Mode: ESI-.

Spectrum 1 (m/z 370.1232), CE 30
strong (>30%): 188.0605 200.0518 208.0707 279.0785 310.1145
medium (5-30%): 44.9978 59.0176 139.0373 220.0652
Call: Ion formula probably C17H21O9-. What was isolated is the M+1 isotope of that ion. It comes off at 286 s.

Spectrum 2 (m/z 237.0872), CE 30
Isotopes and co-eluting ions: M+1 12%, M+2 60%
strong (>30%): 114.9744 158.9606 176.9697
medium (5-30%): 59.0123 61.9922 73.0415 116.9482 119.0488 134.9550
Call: Ion formula probably C11H13N2O4-. Some main peaks are unassigned, so the spectrum may be mixed. It comes off at 288 s.

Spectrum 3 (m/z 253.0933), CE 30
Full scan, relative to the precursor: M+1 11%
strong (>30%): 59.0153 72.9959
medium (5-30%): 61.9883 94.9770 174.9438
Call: The ion is C9H17O8-. A better scan would help confirm this. Some main peaks are unassigned, so the spectrum may be mixed. It comes off at 288 s.

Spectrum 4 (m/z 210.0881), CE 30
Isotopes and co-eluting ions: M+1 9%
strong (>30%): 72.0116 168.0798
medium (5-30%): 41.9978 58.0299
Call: The ion is C9H12N3O3-. A better scan would help confirm this. It comes off at 290 s.

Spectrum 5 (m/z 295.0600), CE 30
strong (>30%): 295.0588 [C9H15N2O7S- precursor]
medium (5-30%): 80.9660 [HO3S-] 136.9907 [C3H5O4S- (C6H10N2O3 lost)] 154.0189 [C3H8NO4S- (C6H7NO3 lost)] 197.0906
weak (<5%): 79.9578 94.9832 [C4HNS-•] 139.0515 [C6H7N2O2- (C3H8O5S lost)] 157.0596 158.0461 [C6H8NO4- (C3H7NO3S lost)] 179.0849 [C6H15N2O2S- (C3O5 lost)] 277.0511 [C9H13N2O6S- (H2O lost)]
Call: Ion formula probably C9H15N2O7S-. It comes off at 290 s.

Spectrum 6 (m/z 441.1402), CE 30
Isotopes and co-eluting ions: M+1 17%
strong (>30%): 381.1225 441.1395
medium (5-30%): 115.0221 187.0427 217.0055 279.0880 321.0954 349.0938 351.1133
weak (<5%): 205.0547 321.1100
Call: Ion formula probably C20H25O11-. A better scan would help confirm this. It comes off at 290 s.

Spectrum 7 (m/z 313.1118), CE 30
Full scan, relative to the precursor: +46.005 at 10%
strong (>30%): 59.0145 [C2H3O2-] 89.0235 [C3H5O3-] 119.0357 [C4H7O4- (C7H14O6 lost)] 253.0922 [C9H17O8- (C2H4O2 lost)]
medium (5-30%): 61.9889 71.0163 85.0326 87.0122 91.0411 [C3H7O3-] 101.0232 113.0241 [C5H5O3-] 143.0379 149.0468 161.0427 179.0507 253.1039
Call: The ion is C11H21O10-. A better scan would help confirm this. It comes off at 290 s.

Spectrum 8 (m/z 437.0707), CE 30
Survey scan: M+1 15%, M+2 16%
strong (>30%): 112.9822 145.0152 [C6H2F3N-•] 244.1256 257.0810 359.0459 [C15H8F5N2O3- (C3H4F2 lost)]
medium (5-30%): 71.0122 [CH2F3-] 99.0041 [C5HF2-] 99.0106
Call: C18H12F7N2O3-; most likely C18H13F7N2O3 as [M-H]-. No structure assigned. A better scan would help confirm this. It comes off at 291 s.
Possible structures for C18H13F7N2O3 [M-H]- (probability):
O=C(NN=Cc1ccc(F)cc1)c1cc(OCC(F)(F)F)ccc1OCC(F)(F)F 0.39
not listed 0.61

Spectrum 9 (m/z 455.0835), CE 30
strong (>30%): 129.0195 [C5H5O4-] 145.0125 [C3H4F3O3-] 231.0311 249.0460 274.9321 275.0601 [C12H8F5N2- (C6H6F2O4 lost)] 335.0675 335.0891
medium (5-30%): 112.9859 [C2F3O2-] 291.0395 373.0413
Call: Ion formula probably C18H14F7N2O4-. Another ion of the same compound would help confirm this. It comes off at 291 s.

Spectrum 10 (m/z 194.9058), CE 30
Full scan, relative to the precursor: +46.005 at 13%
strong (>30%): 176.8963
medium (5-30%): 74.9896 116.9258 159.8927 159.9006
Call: Reads as inorganic or metal-containing ion. It comes off at 292 s.

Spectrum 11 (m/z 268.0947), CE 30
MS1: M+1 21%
strong (>30%): 61.9872 67.0288 81.0465 108.0551 120.0584 [C5H11ClN- (C5H8O5 lost)] 136.0882 [C9H12O-•]
medium (5-30%): 59.0136 [C2H3O2-]
Call: Ion formula probably C10H19ClNO5-. Another ion of the same compound would help confirm this. It comes off at 292 s.

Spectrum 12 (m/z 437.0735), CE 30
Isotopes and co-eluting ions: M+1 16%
strong (>30%): 99.0075 145.0139 [C6H2F3N-•] 231.0384
Call: Tentatively O=C(NN=Cc1ccc(F)cc1)c1cc(OCC(F)(F)F)ccc1OCC(F)(F)F (C18H13F7N2O3, [M-H]-). It comes off at 293 s.
Possible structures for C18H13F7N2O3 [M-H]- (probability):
O=C(NN=Cc1ccc(F)cc1)c1cc(OCC(F)(F)F)ccc1OCC(F)(F)F 0.55
not listed 0.45

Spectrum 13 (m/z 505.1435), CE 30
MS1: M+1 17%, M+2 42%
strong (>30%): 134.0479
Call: Tentatively Rovafovir etalafenamide, CCOC(=O)C(C)NP(=O)(COC1C=C(F)C(n2cnc3c(N)ncnc32)O1)Oc1ccccc1 (C21H24FN6O6P, [M-H]-). A better scan would help confirm this. It comes off at 293 s.
Possible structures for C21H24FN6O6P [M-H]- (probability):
Rovafovir etalafenamide, CCOC(=O)C(C)NP(=O)(COC1C=C(F)C(n2cnc3c(N)ncnc32)O1)Oc1ccccc1 0.64
not listed 0.36

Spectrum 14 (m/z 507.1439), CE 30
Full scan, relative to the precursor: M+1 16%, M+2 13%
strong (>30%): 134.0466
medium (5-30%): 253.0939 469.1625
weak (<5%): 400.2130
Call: Tentative formulas, best first: C23H27N2O9S- (score 0.10, explains 70%). It comes off at 293 s.

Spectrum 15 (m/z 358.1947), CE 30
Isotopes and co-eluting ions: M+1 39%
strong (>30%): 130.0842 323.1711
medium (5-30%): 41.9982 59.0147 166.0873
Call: The ion is C16H28N3O6-. A better scan would help confirm this. Some main peaks are unassigned, so the spectrum may be mixed. It comes off at 295 s.

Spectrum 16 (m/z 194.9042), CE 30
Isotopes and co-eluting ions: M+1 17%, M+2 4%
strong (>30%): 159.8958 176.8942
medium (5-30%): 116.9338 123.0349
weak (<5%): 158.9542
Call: Reads as inorganic or metal-containing ion. It comes off at 296 s.

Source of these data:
Study organism: Galaxea fascicularis, Clavularia inflata
MS platform: ABI Sciex 6600 TripleTOF
Sample metadata: material: whole coral holobiont; method: HILIC, negative mode; treatment: heat stress (33 °C); time: 72 h; chromatography: HILIC; ACQUITY UPLC BEH Amide (100 x 2.1mm,1.7um)
Dataset: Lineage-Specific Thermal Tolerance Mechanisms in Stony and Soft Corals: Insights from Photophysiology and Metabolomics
